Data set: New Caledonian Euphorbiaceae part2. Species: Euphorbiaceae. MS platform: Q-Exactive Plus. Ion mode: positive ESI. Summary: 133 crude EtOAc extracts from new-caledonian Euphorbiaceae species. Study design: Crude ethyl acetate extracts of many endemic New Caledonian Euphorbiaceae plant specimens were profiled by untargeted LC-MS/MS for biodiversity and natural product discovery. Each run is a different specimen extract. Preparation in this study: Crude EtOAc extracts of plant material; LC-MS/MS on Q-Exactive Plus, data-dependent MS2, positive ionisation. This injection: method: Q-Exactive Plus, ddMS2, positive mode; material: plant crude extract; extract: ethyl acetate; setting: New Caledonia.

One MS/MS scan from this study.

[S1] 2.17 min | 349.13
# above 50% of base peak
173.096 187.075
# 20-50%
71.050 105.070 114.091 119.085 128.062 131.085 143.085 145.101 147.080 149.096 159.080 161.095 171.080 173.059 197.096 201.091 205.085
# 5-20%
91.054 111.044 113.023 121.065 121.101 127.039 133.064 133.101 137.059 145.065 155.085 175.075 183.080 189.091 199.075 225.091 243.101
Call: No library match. No formula scored well. Low-mass fragments fit 155.085 C12H11+, 143.085 C11H11+, 133.101 C10H13+, 131.085 C10H11+, 127.039 C6H7O3+, 121.101 C9H13+, 121.065 C8H9O+, 119.085 C9H11+, 114.091 C6H12NO+, 113.023 C5H5O3+, 111.044 C6H7O2+, 105.070 C8H9+, 91.054 C7H7+, 71.050 C4H7O+.
